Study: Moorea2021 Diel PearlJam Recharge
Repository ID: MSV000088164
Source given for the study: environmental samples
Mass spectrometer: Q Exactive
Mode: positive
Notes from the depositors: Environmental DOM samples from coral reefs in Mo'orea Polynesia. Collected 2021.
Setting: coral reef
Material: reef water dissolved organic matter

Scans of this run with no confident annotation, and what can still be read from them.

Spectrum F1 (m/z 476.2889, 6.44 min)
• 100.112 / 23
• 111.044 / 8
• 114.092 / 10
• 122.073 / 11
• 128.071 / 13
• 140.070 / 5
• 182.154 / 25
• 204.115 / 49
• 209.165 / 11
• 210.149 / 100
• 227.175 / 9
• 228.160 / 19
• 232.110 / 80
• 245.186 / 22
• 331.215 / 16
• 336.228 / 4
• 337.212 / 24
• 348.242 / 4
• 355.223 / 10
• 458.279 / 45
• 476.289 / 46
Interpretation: Losses from the precursor: H2O to 458.279. Fragments with one fitting formula: 140.070 C7H10NO2+, 128.071 C6H10NO2+, 114.092 C6H12NO+, 111.044 C6H7O2+, 100.112 C6H14N+. Formula candidates: C22H43N3O6P+ (100% of fragment height).

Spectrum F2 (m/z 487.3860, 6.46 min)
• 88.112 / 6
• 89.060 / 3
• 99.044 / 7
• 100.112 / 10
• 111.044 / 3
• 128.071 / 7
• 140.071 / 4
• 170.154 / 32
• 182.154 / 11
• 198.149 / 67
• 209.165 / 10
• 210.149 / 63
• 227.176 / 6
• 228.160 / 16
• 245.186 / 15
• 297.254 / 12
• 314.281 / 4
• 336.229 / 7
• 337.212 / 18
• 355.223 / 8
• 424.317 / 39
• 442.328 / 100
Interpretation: C25H51N4O5+; most likely C25H47N3O5 as [M+NH4]+. No structure assigned. Estimated probability 0.86.
Peaks: 88.112 C5H14N+; 99.044 C5H7O2+; 100.112 C6H14N+; 128.071 C6H10NO2+; 170.154 C10H20NO+; 182.154 C11H20NO+; 198.149 C11H20NO2+; 209.165 C12H21N2O+; 210.149 C12H20NO2+; 227.176 C12H23N2O2+; 228.160 C12H22NO3+; 245.186 C12H25N2O3+; 297.254 C17H33N2O2+ (loss of C8H18N2O3); 424.317 C23H42N3O4+ (loss of C2H9NO); 442.328 C23H44N3O5+ (loss of C2H7N)

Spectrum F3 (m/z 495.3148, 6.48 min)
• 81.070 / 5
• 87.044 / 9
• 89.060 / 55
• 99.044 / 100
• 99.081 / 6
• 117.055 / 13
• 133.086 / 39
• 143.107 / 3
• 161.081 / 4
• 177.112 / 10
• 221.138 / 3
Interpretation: Fragments with one fitting formula: 133.086 C6H13O3+, 117.055 C5H9O3+, 99.081 C6H11O+, 99.044 C5H7O2+, 89.060 C4H9O2+, 87.044 C4H7O2+, 81.070 C6H9+. Commonly read as 133.086 (polyethylene glycol unit), 89.060 (polyethylene glycol unit), though other structures fit.

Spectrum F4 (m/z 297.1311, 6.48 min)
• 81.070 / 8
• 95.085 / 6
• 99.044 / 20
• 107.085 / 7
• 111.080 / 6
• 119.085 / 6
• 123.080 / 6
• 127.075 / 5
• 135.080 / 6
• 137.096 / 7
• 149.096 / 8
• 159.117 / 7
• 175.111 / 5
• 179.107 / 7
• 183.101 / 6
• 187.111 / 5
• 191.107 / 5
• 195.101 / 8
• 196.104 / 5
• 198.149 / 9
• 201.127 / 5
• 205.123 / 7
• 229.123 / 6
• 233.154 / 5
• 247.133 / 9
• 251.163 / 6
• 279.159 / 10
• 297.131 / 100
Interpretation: Best ion formula, uncertain: C13H22NaO6+. Another ion of the same compound would help confirm this. Estimated probability 0.88.
Peaks: 81.070 C6H9+; 95.085 C7H11+; 99.044 C5H7O2+ (loss of C8H15NaO4); 107.085 C8H11+ (loss of C5H11NaO6); 111.080 C7H11O+ (loss of C6H11NaO5); 119.085 C9H11+ (loss of C4H11NaO6); 123.080 C8H11O+ (loss of C5H11NaO5); 127.075 C7H11O2+ (loss of C6H11NaO4); 135.080 C9H11O+ (loss of C4H11NaO5); 137.096 C9H13O+ (loss of C4H9NaO5); 149.096 C10H13O+ (loss of C3H9NaO5); 159.117 C12H15+ (loss of CH7NaO6); 175.111 C12H15O+ (loss of CH7NaO5); 179.107 C11H15O2+ (loss of C2H7NaO4); 183.101 C10H15O3+ (loss of C3H7NaO3); 191.107 C12H15O2+ (loss of CH7NaO4); 195.101 C11H15O3+ (loss of C2H7NaO3); 205.123 C13H17O2+ (loss of H5NaO4); 297.131 precursor

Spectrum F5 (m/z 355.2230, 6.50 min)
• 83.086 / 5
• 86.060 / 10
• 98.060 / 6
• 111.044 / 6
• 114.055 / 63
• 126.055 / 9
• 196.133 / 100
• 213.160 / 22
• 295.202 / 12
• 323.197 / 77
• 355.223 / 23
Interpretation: C18H31N2O5+; most likely C18H30N2O5 as [M+H]+. No structure assigned. Estimated probability 0.78.
Peaks: 83.086 C6H11+; 86.060 C4H8NO+; 98.060 C5H8NO+; 111.044 C6H7O2+; 114.055 C5H8NO2+; 126.055 C6H8NO2+; 196.133 C11H18NO2+ (loss of C7H13NO3); 213.160 C11H21N2O2+ (loss of C7H10O3); 295.202 C16H27N2O3+ (loss of C2H4O2); 323.197 C17H27N2O4+ (loss of CH4O); 355.223 precursor

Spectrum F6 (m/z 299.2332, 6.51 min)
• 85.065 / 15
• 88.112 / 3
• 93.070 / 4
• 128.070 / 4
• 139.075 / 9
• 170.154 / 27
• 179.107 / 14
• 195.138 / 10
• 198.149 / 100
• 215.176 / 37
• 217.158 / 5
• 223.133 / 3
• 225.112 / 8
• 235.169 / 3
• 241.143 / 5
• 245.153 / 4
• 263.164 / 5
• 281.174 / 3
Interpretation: C16H31N2O3+; most likely C16H30N2O3 as [M+H]+. No structure assigned. Estimated probability 0.89.
Peaks: 85.065 C5H9O+; 93.070 C7H9+; 139.075 C8H11O2+ (loss of C8H20N2O); 170.154 C10H20NO+ (loss of C6H11NO2); 195.138 C12H19O2+ (loss of C4H12N2O); 198.149 C11H20NO2+ (loss of C5H11NO); 215.176 C11H23N2O2+ (loss of C5H8O); 217.158 C15H21O+ (loss of CH10N2O2)

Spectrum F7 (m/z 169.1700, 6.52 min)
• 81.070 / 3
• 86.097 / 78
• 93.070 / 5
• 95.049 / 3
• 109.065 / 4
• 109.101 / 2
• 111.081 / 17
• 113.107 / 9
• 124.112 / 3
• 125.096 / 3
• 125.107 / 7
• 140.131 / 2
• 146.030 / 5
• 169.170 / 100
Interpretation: C10H21N2+; most likely C10H20N2 as [M+H]+. No structure assigned. Estimated probability 0.86.
Peaks: 81.070 C6H9+ (loss of C4H12N2); 86.097 C5H12N+ (loss of C5H9N); 113.107 C6H13N2+ (loss of C4H8); 125.107 C7H13N2+ (loss of C3H8); 169.170 precursor

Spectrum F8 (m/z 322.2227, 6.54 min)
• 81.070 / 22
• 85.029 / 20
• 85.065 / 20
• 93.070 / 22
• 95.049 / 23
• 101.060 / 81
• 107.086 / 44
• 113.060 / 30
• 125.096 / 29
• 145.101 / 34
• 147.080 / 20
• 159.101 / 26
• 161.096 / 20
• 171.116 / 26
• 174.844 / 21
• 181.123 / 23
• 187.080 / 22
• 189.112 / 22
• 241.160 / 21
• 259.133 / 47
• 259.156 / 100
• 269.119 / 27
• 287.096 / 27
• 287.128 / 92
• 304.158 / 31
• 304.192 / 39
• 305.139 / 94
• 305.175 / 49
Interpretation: Best ion formula, uncertain: C15H32NO6+. This scan alone may not settle the call.

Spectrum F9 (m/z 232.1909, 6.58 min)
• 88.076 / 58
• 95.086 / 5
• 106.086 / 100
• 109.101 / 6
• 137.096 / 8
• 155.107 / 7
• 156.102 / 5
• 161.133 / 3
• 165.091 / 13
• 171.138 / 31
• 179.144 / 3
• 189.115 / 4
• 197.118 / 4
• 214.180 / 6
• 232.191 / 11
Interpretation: Tentatively N,N-bis(2-hydroxyethyl)octanamide, CCCCCCCC(=O)N(CCO)CCO (C12H25NO3, [M+H]+). Class: Fatty Acyls. Estimated probability 0.60.
Peaks: 88.076 C4H10NO+ (loss of C8H16O2); 95.086 C7H11+ (loss of C5H15NO3); 106.086 C4H12NO2+ (loss of C8H14O); 109.101 C8H13+ (loss of C4H13NO3); 137.096 C9H13O+ (loss of C3H13NO2); 155.107 C9H15O2+ (loss of C3H11NO); 171.138 C10H19O2+ (loss of C2H7NO); 214.180 C12H24NO2+ (loss of H2O); 232.191 precursor
Structure candidates for C12H25NO3 [M+H]+, most likely first: N,N-bis(2-hydroxyethyl)octanamide, CCCCCCCC(=O)N(CCO)CCO: 60%; other: 40%

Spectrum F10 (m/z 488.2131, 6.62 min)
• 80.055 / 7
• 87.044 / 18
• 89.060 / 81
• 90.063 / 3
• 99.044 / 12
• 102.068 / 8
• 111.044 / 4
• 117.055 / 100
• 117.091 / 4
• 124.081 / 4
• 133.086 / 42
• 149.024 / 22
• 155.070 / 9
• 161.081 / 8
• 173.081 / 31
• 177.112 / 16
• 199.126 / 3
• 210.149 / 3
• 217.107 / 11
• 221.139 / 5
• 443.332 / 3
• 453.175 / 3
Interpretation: C22H34NO11+; most likely C22H30O11 as [M+NH4]+. No structure assigned. Estimated probability 0.86.
Peaks: 87.044 C4H7O2+; 89.060 C4H9O2+; 99.044 C5H7O2+; 111.044 C6H7O2+; 117.055 C5H9O3+; 133.086 C6H13O3+; 149.024 C8H5O3+; 155.070 C8H11O3+; 161.081 C7H13O4+; 173.081 C8H13O4+; 177.112 C8H17O4+; 217.107 C10H17O5+; 221.139 C10H21O5+

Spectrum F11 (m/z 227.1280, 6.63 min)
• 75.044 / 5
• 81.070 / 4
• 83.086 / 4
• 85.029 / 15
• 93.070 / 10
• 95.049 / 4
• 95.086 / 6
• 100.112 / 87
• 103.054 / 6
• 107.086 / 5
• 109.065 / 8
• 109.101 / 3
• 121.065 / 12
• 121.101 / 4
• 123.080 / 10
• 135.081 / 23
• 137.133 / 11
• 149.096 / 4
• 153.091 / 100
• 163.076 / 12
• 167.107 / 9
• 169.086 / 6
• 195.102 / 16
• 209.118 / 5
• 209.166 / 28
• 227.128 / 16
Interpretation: C12H19O4+; most likely C12H18O4 as [M+H]+. No structure assigned. Estimated probability 0.79.
Peaks: 75.044 C3H7O2+ (loss of C9H12O2); 85.029 C4H5O2+ (loss of C8H14O2); 93.070 C7H9+ (loss of C5H10O4); 95.086 C7H11+ (loss of C5H8O4); 103.054 C8H7+ (loss of C4H12O4); 107.086 C8H11+ (loss of C4H8O4); 109.065 C7H9O+ (loss of C5H10O3); 121.065 C8H9O+ (loss of C4H10O3); 121.101 C9H13+ (loss of C3H6O4); 123.080 C8H11O+ (loss of C4H8O3); 135.081 C9H11O+ (loss of C3H8O3); 137.133 C10H17+ (loss of C2H2O4); 153.091 C9H13O2+ (loss of C3H6O2); 163.076 C10H11O2+ (loss of C2H8O2); 167.107 C10H15O2+ (loss of C2H4O2); 169.086 C9H13O3+ (loss of C3H6O); 195.102 C11H15O3+ (loss of CH4O); 209.118 C12H17O3+ (loss of H2O); 227.128 precursor

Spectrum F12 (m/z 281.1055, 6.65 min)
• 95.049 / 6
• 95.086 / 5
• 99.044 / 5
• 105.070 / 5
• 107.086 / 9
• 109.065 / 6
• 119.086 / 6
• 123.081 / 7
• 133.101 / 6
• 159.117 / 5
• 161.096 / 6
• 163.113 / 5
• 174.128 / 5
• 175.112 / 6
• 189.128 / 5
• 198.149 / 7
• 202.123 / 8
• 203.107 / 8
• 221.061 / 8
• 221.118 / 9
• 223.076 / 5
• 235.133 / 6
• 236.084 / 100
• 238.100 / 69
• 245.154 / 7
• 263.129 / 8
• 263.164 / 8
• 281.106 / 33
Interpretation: Best ion formula, uncertain: C14H18ClN2O2+. Estimated probability 0.78.
Peaks: 95.049 C6H7O+ (loss of C8H11ClN2O); 95.086 C7H11+ (loss of C7H7ClN2O2); 99.044 C5H7O2+ (loss of C9H11ClN2); 105.070 C8H9+ (loss of C6H9ClN2O2); 107.086 C8H11+ (loss of C6H7ClN2O2); 109.065 C7H9O+ (loss of C7H9ClN2O); 119.086 C9H11+ (loss of C5H7ClN2O2); 123.081 C8H11O+ (loss of C6H7ClN2O); 133.101 C10H13+ (loss of C4H5ClN2O2); 159.117 C12H15+ (loss of C2H3ClN2O2); 161.096 C11H13O+ (loss of C3H5ClN2O); 163.113 C11H15O+ (loss of C3H3ClN2O); 174.128 C12H16N+ (loss of C2H2ClNO2); 175.112 C12H15O+ (loss of C2H3ClN2O); 189.128 C13H17O+ (loss of CHClN2O); 202.123 C13H16NO+ (loss of CH2ClNO); 203.107 C13H15O2+ (loss of CH3ClN2); 236.084 C13H15ClNO+ (loss of CH3NO); 238.100 C13H17ClNO+ (loss of HNCO); 281.106 precursor

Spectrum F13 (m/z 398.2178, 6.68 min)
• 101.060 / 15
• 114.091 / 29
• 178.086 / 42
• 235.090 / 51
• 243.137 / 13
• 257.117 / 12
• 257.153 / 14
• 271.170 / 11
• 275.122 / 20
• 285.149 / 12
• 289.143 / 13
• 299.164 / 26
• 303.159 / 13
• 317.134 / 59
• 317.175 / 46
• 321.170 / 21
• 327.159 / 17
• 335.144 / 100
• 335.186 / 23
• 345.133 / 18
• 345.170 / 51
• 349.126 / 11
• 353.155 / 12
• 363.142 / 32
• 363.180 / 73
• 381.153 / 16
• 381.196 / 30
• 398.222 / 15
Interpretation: Ion formula C20H32NO7+; adduct and structure open. Estimated probability 1.00.
Peaks: 101.060 C5H9O2+; 178.086 C10H12NO2+; 257.153 C17H21O2+ (loss of C3H11NO5); 271.170 C18H23O2+ (loss of C2H9NO5); 285.149 C18H21O3+ (loss of C2H11NO4); 299.164 C19H23O3+ (loss of CH9NO4); 303.159 C18H23O4+ (loss of C2H9NO3); 317.175 C19H25O4+ (loss of CH7NO3); 321.170 C18H25O5+ (loss of C2H7NO2); 327.159 C20H23O4+ (loss of H9NO3); 335.186 C19H27O5+ (loss of CH5NO2); 345.170 C20H25O5+ (loss of 2 H2O + NH3); 363.180 C20H27O6+ (loss of H2O + NH3); 398.222 precursor

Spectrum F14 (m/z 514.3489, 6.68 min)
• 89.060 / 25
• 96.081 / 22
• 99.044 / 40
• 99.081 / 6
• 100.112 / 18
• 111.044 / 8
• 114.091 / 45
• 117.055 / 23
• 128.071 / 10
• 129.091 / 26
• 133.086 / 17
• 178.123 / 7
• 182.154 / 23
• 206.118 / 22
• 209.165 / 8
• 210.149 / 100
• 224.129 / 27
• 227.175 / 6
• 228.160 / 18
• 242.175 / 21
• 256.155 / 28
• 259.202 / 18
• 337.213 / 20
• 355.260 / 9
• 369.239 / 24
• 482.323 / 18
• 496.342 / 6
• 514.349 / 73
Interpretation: Tentatively COC(=O)CCCCCNC(=O)CCCCCNC(=O)CCCCCNC(=O)CCCCC(=O)OC or a related isomer (C26H47N3O7, [M+H]+). Estimated probability 0.51.
Peaks: 96.081 C6H10N+; 99.044 C5H7O2+; 99.081 C6H11O+; 100.112 C6H14N+; 111.044 C6H7O2+; 114.091 C6H12NO+; 117.055 C5H9O3+; 128.071 C6H10NO2+; 129.091 C7H13O2+; 178.123 C11H16NO+; 182.154 C11H20NO+; 206.118 C12H16NO2+; 209.165 C12H21N2O+; 210.149 C12H20NO2+; 224.129 C12H18NO3+; 227.175 C12H23N2O2+; 228.160 C12H22NO3+; 242.175 C13H24NO3+; 256.155 C13H22NO4+; 259.202 C13H27N2O3+; 337.213 C18H29N2O4+ (loss of C8H19NO3); 355.260 C19H35N2O4+ (loss of C7H13NO3); 369.239 C19H33N2O5+ (loss of C7H15NO2); 482.323 C25H44N3O6+ (loss of CH4O); 514.349 precursor
Structure candidates for C26H47N3O7 [M+H]+, most likely first: COC(=O)CCCCCNC(=O)CCCCCNC(=O)CCCCCNC(=O)CCCCC(=O)OC: 27%; other: 73%

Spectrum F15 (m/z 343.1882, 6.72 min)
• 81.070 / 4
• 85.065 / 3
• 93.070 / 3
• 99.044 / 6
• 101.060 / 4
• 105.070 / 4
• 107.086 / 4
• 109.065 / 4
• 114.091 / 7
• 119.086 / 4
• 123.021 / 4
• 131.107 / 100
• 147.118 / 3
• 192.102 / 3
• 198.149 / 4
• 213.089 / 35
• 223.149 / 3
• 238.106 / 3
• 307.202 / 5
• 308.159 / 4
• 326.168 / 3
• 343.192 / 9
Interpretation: Best ion formula, uncertain: C17H23N6O2+. This spectrum alone may not be enough to confirm it. Estimated probability 0.64.
Peaks: 99.044 C5H7O2+; 107.086 C8H11+; 109.065 C7H9O+; 114.091 C6H12NO+; 119.086 C9H11+; 131.107 C7H15O2+; 198.149 C11H20NO2+ (loss of C6H3N5); 213.089 C10H9N6+ (loss of C7H14O2)
Structure candidates for C17H22N6O2 [M+H]+, most likely first: NC(N)=NCCCC1NC(=O)C(Cc2c[nH]c3ccccc23)NC1=O: 22%; other: 78%

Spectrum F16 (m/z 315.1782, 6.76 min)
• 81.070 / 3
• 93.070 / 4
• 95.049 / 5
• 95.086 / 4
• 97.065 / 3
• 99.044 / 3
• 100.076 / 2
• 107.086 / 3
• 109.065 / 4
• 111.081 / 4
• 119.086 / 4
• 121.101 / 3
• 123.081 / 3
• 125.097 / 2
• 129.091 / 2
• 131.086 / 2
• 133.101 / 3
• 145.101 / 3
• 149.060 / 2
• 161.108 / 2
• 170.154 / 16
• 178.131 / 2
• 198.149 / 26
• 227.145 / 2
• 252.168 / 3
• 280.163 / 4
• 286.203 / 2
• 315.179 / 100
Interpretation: Fragments with one fitting formula: 170.154 C10H20NO+, 145.101 C11H13+, 133.101 C10H13+, 131.086 C10H11+, 129.091 C7H13O2+, 125.097 C8H13O+, 123.081 C8H11O+, 121.101 C9H13+, 119.086 C9H11+, 111.081 C7H11O+, 109.065 C7H9O+, 107.086 C8H11+, 100.076 C5H10NO+, 99.044 C5H7O2+, 97.065 C6H9O+, 95.086 C7H11+, 95.049 C6H7O+, 93.070 C7H9+, 81.070 C6H9+.

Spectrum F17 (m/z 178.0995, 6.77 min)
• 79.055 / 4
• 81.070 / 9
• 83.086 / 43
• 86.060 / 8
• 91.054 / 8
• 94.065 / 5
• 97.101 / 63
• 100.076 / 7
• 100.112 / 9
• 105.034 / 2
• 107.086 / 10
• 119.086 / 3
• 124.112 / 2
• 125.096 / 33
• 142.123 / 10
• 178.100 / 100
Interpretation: Tentatively 8-chlorooctanamide, NC(=O)CCCCCCCCl (C8H16ClNO, [M+H]+). Class: Fatty Acyls. Estimated probability 0.64.
Peaks: 79.055 C6H7+ (loss of C2H10ClNO); 81.070 C6H9+ (loss of C2H8ClNO); 83.086 C6H11+ (loss of C2H6ClNO); 86.060 C4H8NO+ (loss of C4H9Cl); 97.101 C7H13+ (loss of CH4ClNO); 100.076 C5H10NO+ (loss of C3H7Cl); 100.112 C6H14N+ (loss of C2H3ClO); 142.123 C8H16NO+ (loss of HCl); 178.100 precursor
Structure candidates for C8H16ClNO [M+H]+, most likely first: 8-chlorooctanamide, NC(=O)CCCCCCCCl: 64%; other: 36%

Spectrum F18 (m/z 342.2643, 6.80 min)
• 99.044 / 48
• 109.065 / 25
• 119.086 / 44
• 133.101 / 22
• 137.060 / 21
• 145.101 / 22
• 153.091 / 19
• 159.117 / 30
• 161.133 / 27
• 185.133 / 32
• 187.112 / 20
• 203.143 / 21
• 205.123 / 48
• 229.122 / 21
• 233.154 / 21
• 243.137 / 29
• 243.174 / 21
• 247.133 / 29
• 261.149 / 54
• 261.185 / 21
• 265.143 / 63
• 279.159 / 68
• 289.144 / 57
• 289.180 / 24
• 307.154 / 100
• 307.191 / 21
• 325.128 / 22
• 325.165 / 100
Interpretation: Fragments with one fitting formula: 133.101 C10H13+, 119.086 C9H11+, 109.065 C7H9O+, 99.044 C5H7O2+.

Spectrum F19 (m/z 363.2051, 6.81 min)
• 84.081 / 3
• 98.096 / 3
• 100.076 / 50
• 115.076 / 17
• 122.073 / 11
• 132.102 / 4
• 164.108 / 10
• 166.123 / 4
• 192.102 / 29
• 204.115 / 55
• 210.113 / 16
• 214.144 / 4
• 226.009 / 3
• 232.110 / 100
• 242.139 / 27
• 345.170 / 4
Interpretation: Fragments with one fitting formula: 164.108 C10H14NO+, 115.076 C6H11O2+, 100.076 C5H10NO+.
